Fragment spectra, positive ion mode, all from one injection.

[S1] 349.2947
(81.0705, 15) [C6H9+]|(85.1019, 16) [C6H13+]|(89.0603, 100)|(93.0701, 13) [C7H9+]|(95.0861, 18) [C7H11+]|(107.0859, 21) [C8H11+]|(109.1012, 13) [C8H13+]|(121.1016, 15) [C9H13+]|(133.0861, 37)|(133.1011, 25) [C10H13+]|(159.1166, 13) [C12H15+]|(195.1226, 26) [C8H19O5+]|(215.1424, 17)|(275.2011, 15)|(299.1999, 22)|(317.1746, 22)|(317.2115, 19)|(331.2291, 13)
Assignment: C19H41O5+; most likely C19H40O5 as [M+H]+. No structure assigned. This scan alone may not settle the call. (p = 0.92). RT 10.6 min.
Chance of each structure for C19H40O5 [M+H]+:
  2-[2-[2-(2-undecoxyethoxy)ethoxy]ethoxy]ethanol, CCCCCCCCCCCOCCOCCOCCOCCO: 24%
  other: 76%

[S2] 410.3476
(83.0497, 20) [C5H7O+]|(85.1018, 21) [C6H13+]|(89.0603, 100)|(95.0859, 28) [C7H11+]|(107.0861, 22) [C8H11+]|(109.1016, 28) [C8H13+]|(119.0859, 23) [C9H11+]|(121.1015, 23) [C9H13+]|(133.0860, 74)|(133.1014, 25) [C10H13+]|(145.1014, 21)|(149.0963, 63) [C10H13O+]|(157.1020, 21)|(171.1171, 20) [C13H15+]|(239.1483, 35)|(269.1546, 20)|(291.1953, 48)|(301.1810, 23)
Assignment: [M+NH4]+ of C21H44O6; a weak lead is 2-[2-[2-[2-(2-undecoxyethoxy)ethoxy]ethoxy]ethoxy]ethanol, CCCCCCCCCCCOCCOCCOCCOCCOCCO or something close to it. This scan alone may not settle the call. (p = 0.60). RT 10.6 min.
Chance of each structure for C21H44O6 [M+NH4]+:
  2-[2-[2-[2-(2-undecoxyethoxy)ethoxy]ethoxy]ethoxy]ethanol, CCCCCCCCCCCOCCOCCOCCOCCOCCO: 60%
  CC(C)CCCCCCCCOCCOCCOCCOCCOCCO: 4%
  other: 36%

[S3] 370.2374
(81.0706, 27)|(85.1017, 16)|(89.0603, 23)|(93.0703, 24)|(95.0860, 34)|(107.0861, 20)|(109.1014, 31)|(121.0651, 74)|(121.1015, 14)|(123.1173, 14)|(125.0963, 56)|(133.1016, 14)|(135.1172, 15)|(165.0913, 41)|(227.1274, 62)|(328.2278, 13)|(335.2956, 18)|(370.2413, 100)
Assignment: Neutral losses: C2H2O to 328.2278. By mass alone: 135.1172 C10H15+, 133.1016 C10H13+, 125.0963 C8H13O+, 123.1173 C9H15+, 121.1015 C9H13+, 121.0651 C8H9O+, 109.1014 C8H13+, 107.0861 C8H11+, 95.0860 C7H11+, 93.0703 C7H9+, 89.0603 C4H9O2+, 85.1017 C6H13+, 81.0706 C6H9+. Often a marker: 89.0603 (polyethylene glycol unit); isomers are possible. RT 10.6 min.

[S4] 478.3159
(81.0704, 12) [C6H9+]|(95.0861, 13) [C7H11+]|(99.0446, 13) [C5H7O2+]|(107.0856, 10) [C8H11+]|(109.1015, 12) [C8H13+]|(119.0856, 9) [C9H11+]|(121.1017, 9) [C9H13+]|(133.1013, 11) [C10H13+]|(144.1018, 10)|(171.1165, 8) [C13H15+]|(175.1120, 9) [C12H15O+]|(199.1120, 12) [C14H15O+]|(254.1150, 9)|(333.2213, 9) [C24H29O+]|(351.2318, 39) [C24H31O2+]|(369.2422, 100) [C24H33O3+]|(429.2696, 13)|(442.3532, 25)
Assignment: C27H44NO6+; most likely C27H40O6 as [M+NH4]+. No structure assigned. (p = 0.87). RT 10.7 min.

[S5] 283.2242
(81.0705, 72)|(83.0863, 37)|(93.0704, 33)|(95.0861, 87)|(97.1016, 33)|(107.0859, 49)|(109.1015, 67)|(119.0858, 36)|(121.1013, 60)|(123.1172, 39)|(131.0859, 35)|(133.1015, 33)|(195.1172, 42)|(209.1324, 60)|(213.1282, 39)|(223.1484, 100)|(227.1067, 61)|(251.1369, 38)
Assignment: Best ion formula, uncertain: C17H31O3+. RT 10.7 min.

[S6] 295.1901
(81.0705, 22) [C6H9+]|(95.0862, 25) [C7H11+]|(101.0601, 21) [C5H9O2+]|(105.0700, 21) [C8H9+]|(107.0858, 21) [C8H11+]|(115.0394, 35) [C5H7O3+]|(119.0859, 21) [C9H11+]|(121.0650, 20) [C8H9O+]|(121.1014, 28) [C9H13+]|(129.0548, 20) [C6H9O3+]|(133.1012, 22) [C10H13+]|(149.0963, 47) [C10H13O+]|(179.1067, 55) [C11H15O2+]|(187.1119, 33)|(235.1483, 33)|(235.1702, 24) [C15H23O2+ (loss of C2H4O2)]|(263.1426, 100)|(263.1653, 64) [C16H23O3+ (loss of CH4O)]
Assignment: C17H27O4+; most likely C17H26O4 as [M+H]+. No structure assigned. (p = 0.80). RT 10.7 min.

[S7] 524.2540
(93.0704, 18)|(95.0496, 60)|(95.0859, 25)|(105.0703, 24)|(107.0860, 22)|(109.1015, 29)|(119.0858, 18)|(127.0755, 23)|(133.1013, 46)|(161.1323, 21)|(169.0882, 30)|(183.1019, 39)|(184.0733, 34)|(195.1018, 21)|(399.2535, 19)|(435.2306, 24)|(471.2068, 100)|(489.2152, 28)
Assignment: By mass alone: 161.1323 C12H17+, 133.1013 C10H13+, 127.0755 C7H11O2+, 119.0858 C9H11+, 109.1015 C8H13+, 107.0860 C8H11+, 105.0703 C8H9+, 95.0859 C7H11+, 95.0496 C6H7O+, 93.0704 C7H9+. RT 10.7 min.

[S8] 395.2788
(81.0705, 17) [C6H9+]|(95.0859, 18) [C7H11+]|(105.0704, 13) [C8H9+]|(107.0860, 21) [C8H11+]|(109.1016, 32) [C8H13+]|(119.0857, 13) [C9H11+]|(121.1015, 21) [C9H13+]|(123.1171, 14) [C9H15+]|(133.1014, 17) [C10H13+]|(135.1168, 23) [C10H15+]|(147.1166, 15) [C11H15+]|(159.1174, 13) [C12H15+]|(163.1117, 26) [C11H15O+]|(250.1884, 21)|(261.2214, 100) [C18H29O+]|(282.2146, 19)|(335.2593, 32) [C21H35O3+ (loss of C2H4O2)]|(395.2753, 25)
Assignment: Best ion formula, uncertain: C23H39O5+. RT 10.7 min.

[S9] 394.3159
(81.0705, 22) [C6H9+]|(93.0703, 15) [C7H9+]|(95.0860, 21) [C7H11+]|(107.0860, 18) [C8H11+]|(113.0964, 31) [C7H13O+]|(119.0859, 15) [C9H11+]|(121.1017, 15) [C9H13+]|(133.1013, 19) [C10H13+]|(147.0804, 15) [C10H11O+]|(147.1171, 12) [C11H15+]|(185.1329, 13) [C14H17+]|(189.1642, 20) [C14H21+]|(221.1901, 11)|(231.1737, 20)|(249.1847, 100)|(266.2110, 22)|(281.2108, 79) [C17H29O3+]|(345.2068, 13)
Assignment: C20H44NO6+; most likely C20H40O6 as [M+NH4]+. No structure assigned. This scan alone may not settle the call. (p = 0.90). RT 10.7 min.

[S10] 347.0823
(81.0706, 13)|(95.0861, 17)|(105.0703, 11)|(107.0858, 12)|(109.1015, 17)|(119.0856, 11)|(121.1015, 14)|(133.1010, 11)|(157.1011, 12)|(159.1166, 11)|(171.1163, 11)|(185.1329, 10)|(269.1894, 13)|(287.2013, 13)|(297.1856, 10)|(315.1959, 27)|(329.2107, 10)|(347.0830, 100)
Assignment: By mass alone: 133.1010 C10H13+, 121.1015 C9H13+, 119.0856 C9H11+, 109.1015 C8H13+, 107.0858 C8H11+, 105.0703 C8H9+, 95.0861 C7H11+, 81.0706 C6H9+. RT 10.7 min.

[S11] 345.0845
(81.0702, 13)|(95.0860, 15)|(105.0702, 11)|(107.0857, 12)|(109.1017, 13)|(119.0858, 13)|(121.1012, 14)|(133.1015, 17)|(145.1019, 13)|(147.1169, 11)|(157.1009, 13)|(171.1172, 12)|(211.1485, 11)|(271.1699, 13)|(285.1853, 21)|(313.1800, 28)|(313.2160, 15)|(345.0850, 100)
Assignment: By mass alone: 133.1015 C10H13+, 121.1012 C9H13+, 119.0858 C9H11+, 109.1017 C8H13+, 107.0857 C8H11+, 105.0702 C8H9+, 95.0860 C7H11+, 81.0702 C6H9+. RT 10.7 min.

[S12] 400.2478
(81.0704, 27) [C6H9+]|(85.0655, 25) [C5H9O+]|(95.0860, 20) [C7H11+]|(109.1015, 21) [C8H13+]|(221.1326, 27) [C17H17+]|(235.1483, 20) [C18H19+]|(255.1372, 30)|(263.1438, 27)|(269.1542, 22) [C18H21O2+]|(277.1586, 22)|(291.1747, 25) [C21H23O+]|(295.1685, 100)|(309.1837, 32)|(319.1691, 59) [C22H23O2+ (loss of C2H11NO2)]|(323.1996, 43)|(351.1935, 46)|(383.2196, 29)|(400.2535, 23) [C24H34NO4+ precursor]
Assignment: Best ion formula, uncertain: C24H34NO4+. (p = 0.87). RT 10.7 min.

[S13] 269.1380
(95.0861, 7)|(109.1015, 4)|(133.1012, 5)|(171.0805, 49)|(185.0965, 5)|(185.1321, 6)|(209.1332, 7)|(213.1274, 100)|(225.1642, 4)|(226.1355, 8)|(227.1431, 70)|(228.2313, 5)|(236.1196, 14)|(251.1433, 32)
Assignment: Best ion formula, uncertain: C14H21O5+. This ion alone may not settle the call. RT 10.8 min.

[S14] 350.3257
(85.1018, 52) [C6H13+]|(87.0446, 42) [C4H7O2+]|(89.0603, 72)|(107.0706, 4) [C4H11O3+]|(133.0861, 25)|(151.0966, 100) [C6H15O4+]|(333.3001, 25) [C19H41O4+ (loss of NH3)]
Assignment: [M+NH4]+ of C19H40O4; a weak lead is 2-[2-(2-tridecoxyethoxy)ethoxy]ethanol, CCCCCCCCCCCCCOCCOCCOCCO or something close to it. (p = 0.56). RT 10.8 min.
Chance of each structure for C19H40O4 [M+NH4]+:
  2-[2-(2-tridecoxyethoxy)ethoxy]ethanol, CCCCCCCCCCCCCOCCOCCOCCO: 56%
  other: 44%

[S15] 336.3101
(81.0704, 19) [C6H9+]|(83.0863, 10) [C6H11+]|(85.1019, 19) [C6H13+]|(89.0603, 93)|(93.0704, 6) [C7H9+]|(95.0861, 16) [C7H11+]|(97.1016, 9) [C7H13+]|(100.0761, 10)|(107.0707, 5) [C4H11O3+]|(109.1015, 10) [C8H13+]|(119.0858, 6) [C9H11+]|(121.1016, 7) [C9H13+]|(123.1170, 5) [C9H15+]|(133.0862, 19)|(133.1013, 5) [C10H13+]|(151.0966, 100) [C6H15O4+]|(301.2895, 7)|(319.3016, 11)
Assignment: [M+NH4]+ of C18H38O4; a weak lead is Triethylene Glycol Monododecyl Ether, CCCCCCCCCCCCOCCOCCOCCO or something close to it. (p = 0.69). RT 10.8 min.
Chance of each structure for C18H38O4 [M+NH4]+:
  Triethylene Glycol Monododecyl Ether, CCCCCCCCCCCCOCCOCCOCCO: 69%
  other: 31%

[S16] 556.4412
(81.0708, 5) [C6H9+]|(83.0861, 4) [C6H11+]|(85.1018, 18) [C6H13+]|(87.0449, 4) [C4H7O2+]|(89.0603, 100) [C4H9O2+]|(95.0861, 5) [C7H11+]|(117.0914, 7) [C6H13O2+]|(119.0856, 4) [C9H11+]|(121.1015, 5) [C9H13+]|(133.0860, 56) [C6H13O3+]|(177.1127, 16) [C8H17O4+]|(257.2481, 6) [C16H33O2+]|(371.2270, 6)|(539.4158, 7) [C28H59O9+ (loss of NH3)]
Assignment: [M+NH4]+ of C28H58O9; a weak lead is Octaethylene glycol monododecyl ether, CCCCCCCCCCCCOCCOCCOCCOCCOCCOCCOCCOCCO or something close to it. (p = 0.53). RT 10.8 min.
Chance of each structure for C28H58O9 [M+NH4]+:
  Octaethylene glycol monododecyl ether, CCCCCCCCCCCCOCCOCCOCCOCCOCCOCCOCCOCCO: 34%
  other: 66%

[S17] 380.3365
(85.1018, 14) [C6H13+]|(89.0602, 100)|(107.0707, 8) [C4H11O3+]|(133.0860, 44)|(151.0965, 7) [C6H15O4+]|(177.1122, 10)|(195.1227, 75) [C8H19O5+]|(363.3105, 27) [C20H43O5+ (loss of NH3)]
Assignment: [M+NH4]+ of C20H42O5; probably 3,6,9,12-Tetraoxatetracosan-1-ol, CCCCCCCCCCCCOCCOCCOCCOCCO or a near isomer. (p = 0.83). RT 10.8 min.
Chance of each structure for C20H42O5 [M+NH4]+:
  3,6,9,12-Tetraoxatetracosan-1-ol, CCCCCCCCCCCCOCCOCCOCCOCCO: 83%
  2-[2-[2-[2-(3-methylundecoxy)ethoxy]ethoxy]ethoxy]ethanol, CCCCCCCCC(C)CCOCCOCCOCCOCCO: 6%
  other: 11%

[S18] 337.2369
(85.1017, 4) [C6H13+]|(89.0603, 20)|(90.0635, 6)|(133.0861, 4)|(151.0965, 15) [C6H15O4+]|(152.0999, 8)|(221.1536, 100) [C14H21O2+]|(320.2880, 4)
Assignment: C20H33O4+; most likely C20H32O4 as [M+H]+. No structure assigned. (p = 0.89). RT 10.9 min.

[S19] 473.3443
(81.0706, 12) [C6H9+]|(83.0859, 7) [C6H11+]|(93.0703, 7) [C7H9+]|(95.0861, 21) [C7H11+]|(97.1014, 6) [C7H13+]|(107.0856, 6) [C8H11+]|(109.1016, 18) [C8H13+]|(119.0855, 7) [C9H11+]|(121.0649, 7) [C8H9O+]|(123.0804, 5) [C8H11O+]|(123.1172, 17) [C9H15+]|(131.0853, 5) [C10H11+]|(133.1011, 8) [C10H13+]|(161.0957, 6) [C11H13O+]|(189.0910, 7)|(229.1577, 5)|(261.1473, 10)|(473.3455, 100) [C24H50NaO7+ precursor]
Assignment: C24H50NaO7+; most likely C24H50O7 as [M+Na]+. No structure assigned. Class: Organooxygen compounds. This ion alone may not settle the call. (p = 0.82). RT 10.9 min.

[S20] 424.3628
(85.1018, 14) [C6H13+]|(89.0603, 100)|(133.0861, 53)|(151.0965, 5) [C6H15O4+]|(177.1122, 11)|(239.1487, 23) [C10H23O6+]|(257.2473, 4)|(407.3369, 28) [C22H47O6+ (loss of NH3)]
Assignment: [M+NH4]+ of C22H46O6; probably Laureth-5, CCCCCCCCCCCCOCCOCCOCCOCCOCCO or a near isomer. Class: Organooxygen compounds. (p = 0.82). RT 10.9 min.
Chance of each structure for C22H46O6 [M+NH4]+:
  Laureth-5, CCCCCCCCCCCCOCCOCCOCCOCCOCCO: 82%
  other: 18%

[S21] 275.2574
(85.1017, 28) [C6H13+]|(89.0603, 100)|(95.0859, 9) [C7H11+]|(107.0707, 60) [C4H11O3+]|(107.0855, 9) [C8H11+]|(109.1018, 12) [C8H13+]|(119.0858, 8)|(121.1014, 10) [C9H13+]|(133.1012, 8)|(145.1011, 10)|(147.1167, 8)|(165.0705, 19)|(179.0861, 15)|(187.1122, 8)|(194.1091, 16)|(201.1648, 7)|(217.1593, 17)|(243.1750, 8)
Assignment: [M+H]+ of C16H34O3; a weak lead is 2-(2-dodecoxyethoxy)ethanol, CCCCCCCCCCCCOCCOCCO or something close to it. (p = 0.55). RT 10.9 min.
Chance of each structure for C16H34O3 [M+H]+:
  2-(2-dodecoxyethoxy)ethanol, CCCCCCCCCCCCOCCOCCO: 55%
  other: 45%

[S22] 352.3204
(79.0549, 8) [C6H7+]|(81.0705, 77) [C6H9+]|(83.0862, 21) [C6H11+]|(93.0704, 12) [C7H9+]|(95.0861, 84) [C7H11+]|(97.1016, 17) [C7H13+]|(107.0857, 12) [C8H11+]|(109.1015, 51) [C8H13+]|(121.1015, 21) [C9H13+]|(123.1172, 27) [C9H15+]|(135.1172, 15) [C10H15+]|(137.1324, 10) [C10H17+]|(149.1328, 8) [C11H17+]|(173.1325, 10) [C13H17+]|(187.1483, 8) [C14H19+]|(317.2842, 20) [C22H37O+ (loss of H2O + NH3)]|(335.2945, 100) [C22H39O2+ (loss of NH3)]|(352.3224, 20) [C22H42NO2+ precursor]
Assignment: A weak lead: FA 22:3, C22H38O2, [M+NH4]+. (p = 0.55). RT 11.0 min.

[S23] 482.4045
(85.1019, 5) [C6H13+]|(89.0603, 100)|(133.0860, 68)|(177.1122, 18)|(239.1484, 5)|(283.1750, 52) [C12H27O7+]
Assignment: C25H56NO7+; most likely C25H52O7 as [M+NH4]+. No structure assigned. (p = 0.89). RT 11.0 min.
Chance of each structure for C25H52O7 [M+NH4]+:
  CCCCCCCCCCCCCOCCOCCOCCOCCOCCOCCO: 27%
  CCCCCCCCCCCC(C)OCCOCCOCCOCCOCCOCCO (in silico): 8%
  other: 65%

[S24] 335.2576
(81.0705, 6) [C6H9+]|(93.0704, 10) [C7H9+]|(95.0860, 8) [C7H11+]|(107.0857, 9) [C8H11+]|(109.1019, 8) [C8H13+]|(119.0860, 6) [C9H11+]|(121.1015, 6) [C9H13+]|(131.0861, 5) [C10H11+]|(133.1015, 8) [C10H13+]|(135.1172, 17) [C10H15+]|(137.0961, 5) [C9H13O+]|(145.1014, 7)|(159.1169, 6) [C12H15+]|(183.1167, 5) [C14H15+]|(201.1277, 7)|(275.2365, 22) [C19H31O+ (loss of C2H4O2)]|(299.1648, 5)|(303.2315, 100) [C20H31O2+ (loss of CH4O)]
Assignment: C21H35O3+; most likely C21H34O3 as [M+H]+. No structure assigned. (p = 0.87). RT 11.0 min.

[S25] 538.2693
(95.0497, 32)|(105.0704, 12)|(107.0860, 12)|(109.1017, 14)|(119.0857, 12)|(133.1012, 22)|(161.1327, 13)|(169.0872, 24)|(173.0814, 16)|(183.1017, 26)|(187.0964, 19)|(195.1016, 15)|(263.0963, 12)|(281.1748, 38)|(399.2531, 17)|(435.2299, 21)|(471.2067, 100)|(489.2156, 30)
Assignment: By mass alone: 161.1327 C12H17+, 133.1012 C10H13+, 119.0857 C9H11+, 109.1017 C8H13+, 107.0860 C8H11+, 105.0704 C8H9+, 95.0497 C6H7O+. RT 11.0 min.

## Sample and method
Source given for the study: environmental samples
MS platform: Q Exactive
Preparation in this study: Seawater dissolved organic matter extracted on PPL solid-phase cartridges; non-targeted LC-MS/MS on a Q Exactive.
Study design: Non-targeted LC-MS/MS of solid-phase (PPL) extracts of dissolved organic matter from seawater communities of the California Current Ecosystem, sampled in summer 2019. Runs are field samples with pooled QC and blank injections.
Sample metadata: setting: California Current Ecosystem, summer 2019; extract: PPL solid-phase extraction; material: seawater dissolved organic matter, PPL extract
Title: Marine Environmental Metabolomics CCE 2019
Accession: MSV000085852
